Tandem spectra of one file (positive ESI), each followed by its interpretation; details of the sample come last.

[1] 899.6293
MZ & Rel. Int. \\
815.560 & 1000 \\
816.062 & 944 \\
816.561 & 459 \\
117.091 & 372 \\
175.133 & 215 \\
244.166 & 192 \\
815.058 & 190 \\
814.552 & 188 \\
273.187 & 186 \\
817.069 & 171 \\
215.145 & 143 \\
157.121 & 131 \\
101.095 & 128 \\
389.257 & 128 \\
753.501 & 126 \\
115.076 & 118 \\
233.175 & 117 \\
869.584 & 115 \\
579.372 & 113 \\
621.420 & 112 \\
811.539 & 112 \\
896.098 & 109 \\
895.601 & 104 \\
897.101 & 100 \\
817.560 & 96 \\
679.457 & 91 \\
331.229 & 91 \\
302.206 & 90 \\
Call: By mass alone: 117.091 C6H13O2+, 101.095 C6H13O+. tR 8.5 min.

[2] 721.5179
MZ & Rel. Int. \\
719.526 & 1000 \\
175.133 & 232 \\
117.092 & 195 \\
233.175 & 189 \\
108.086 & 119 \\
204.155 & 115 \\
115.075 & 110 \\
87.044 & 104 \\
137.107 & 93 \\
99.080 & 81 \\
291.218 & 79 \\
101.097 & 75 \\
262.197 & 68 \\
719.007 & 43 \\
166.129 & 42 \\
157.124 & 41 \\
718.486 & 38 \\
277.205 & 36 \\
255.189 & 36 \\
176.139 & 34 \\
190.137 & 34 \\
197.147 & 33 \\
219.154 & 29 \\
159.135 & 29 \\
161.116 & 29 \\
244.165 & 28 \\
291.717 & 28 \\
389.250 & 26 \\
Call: By mass alone: 137.107 C8H13N2+, 99.080 C6H11O+, 87.044 C4H7O2+. tR 7.7 min.

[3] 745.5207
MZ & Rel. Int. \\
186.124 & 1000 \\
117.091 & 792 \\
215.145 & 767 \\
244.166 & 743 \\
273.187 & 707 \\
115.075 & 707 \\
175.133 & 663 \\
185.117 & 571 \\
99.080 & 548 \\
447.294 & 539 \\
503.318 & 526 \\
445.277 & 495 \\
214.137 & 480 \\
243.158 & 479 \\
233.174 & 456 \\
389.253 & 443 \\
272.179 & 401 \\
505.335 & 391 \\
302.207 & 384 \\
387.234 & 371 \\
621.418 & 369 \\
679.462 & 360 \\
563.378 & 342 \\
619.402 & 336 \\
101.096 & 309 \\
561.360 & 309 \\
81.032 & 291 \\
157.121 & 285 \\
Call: By mass alone: 157.121 C9H17O2+, 117.091 C6H13O2+, 115.075 C6H11O2+, 101.096 C6H13O+, 99.080 C6H11O+. tR 8.2 min.
